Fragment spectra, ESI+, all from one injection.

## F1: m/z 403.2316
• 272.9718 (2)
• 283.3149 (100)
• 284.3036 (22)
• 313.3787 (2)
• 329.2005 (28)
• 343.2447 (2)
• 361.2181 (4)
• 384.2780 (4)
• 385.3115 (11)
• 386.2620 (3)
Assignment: Tentative composition C20H35O8+. A better scan would help confirm this. Some main peaks are unassigned, so the spectrum may be mixed. Retention time: 30.7 min.

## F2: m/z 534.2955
• 104.1068 (100) = C5H14NO+
• 198.0891 (23)
• 419.1871 (4)
• 475.2217 (34) = C21H41KO7P+ loss of C3H9N
• 478.2617 (3)
Assignment: Tentatively the lipid LPC 16:0 (C24H50NO7P, [M+K]+). (p = 0.51). Retention time: 7.6 min.

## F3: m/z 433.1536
• 117.0099 (26)
• 147.0207 (14) = C5H8O3P+
• 165.0312 (3) = C5H10O4P+
• 175.0155 (3) = C6H8O4P+
• 227.0472 (1)
• 231.0784 (2)
• 241.0629 (2)
• 244.9975 (2)
• 321.0289 (23) = C11H15O7P2+ loss of C8H16
• 347.0811 (6) = C14H21O6P2+ loss of C5H10O
• 377.0916 (58) = C15H23O7P2+ loss of C4H8
• 433.1542 (100) = precursor
Assignment: Tentative composition C19H31O7P2+. (p = 0.54). Retention time: 4.5 min.
Possible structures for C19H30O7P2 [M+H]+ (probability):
- CC(C)(C)c1ccc(OP2(=O)OCC3(COP(=O)(O)C3)CO2)c(C(C)(C)C)c1 (in silico): 16%
- none of these: 84%

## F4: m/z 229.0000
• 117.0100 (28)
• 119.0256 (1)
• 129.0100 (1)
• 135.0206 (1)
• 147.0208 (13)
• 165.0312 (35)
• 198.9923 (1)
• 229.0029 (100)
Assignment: Probably not a sample metabolite as such: calcium adduct ion, CaC5H7N3O5+. (p = 0.56). Retention time: 2.5 min.

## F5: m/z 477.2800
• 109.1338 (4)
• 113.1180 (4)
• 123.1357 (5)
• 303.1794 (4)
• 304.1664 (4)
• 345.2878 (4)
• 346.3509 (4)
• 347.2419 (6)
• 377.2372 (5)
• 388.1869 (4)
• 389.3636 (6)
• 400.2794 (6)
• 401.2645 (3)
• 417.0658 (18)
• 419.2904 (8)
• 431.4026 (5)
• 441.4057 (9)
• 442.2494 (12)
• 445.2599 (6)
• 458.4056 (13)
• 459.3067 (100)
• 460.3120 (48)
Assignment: Tentative composition C22H41N2O9+. This ion alone may not settle the call. Some main peaks are unassigned, so the spectrum may be mixed. Retention time: 3.4 min.

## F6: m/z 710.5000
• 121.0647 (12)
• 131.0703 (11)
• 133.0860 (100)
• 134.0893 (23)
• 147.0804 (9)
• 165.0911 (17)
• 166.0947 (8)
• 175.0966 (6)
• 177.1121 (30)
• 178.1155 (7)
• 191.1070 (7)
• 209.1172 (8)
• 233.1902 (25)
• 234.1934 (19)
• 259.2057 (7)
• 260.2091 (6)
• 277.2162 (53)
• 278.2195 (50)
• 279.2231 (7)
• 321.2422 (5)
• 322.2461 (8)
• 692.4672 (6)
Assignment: By mass alone: 165.0911 C10H13O2+, 133.0860 C6H13O3+, 131.0703 C6H11O3+, 121.0647 C8H9O+. Retention time: 5.6 min.

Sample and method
Acquired on: LTQ Velos ETD
Study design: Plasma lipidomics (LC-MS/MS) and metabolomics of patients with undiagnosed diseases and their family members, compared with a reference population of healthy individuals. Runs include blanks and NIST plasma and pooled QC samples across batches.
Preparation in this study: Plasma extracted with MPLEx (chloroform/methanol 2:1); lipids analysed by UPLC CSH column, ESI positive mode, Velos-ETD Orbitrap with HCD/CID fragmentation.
Run type: pooled QC
Method: LC-MS/MS lipidomics, positive mode
Data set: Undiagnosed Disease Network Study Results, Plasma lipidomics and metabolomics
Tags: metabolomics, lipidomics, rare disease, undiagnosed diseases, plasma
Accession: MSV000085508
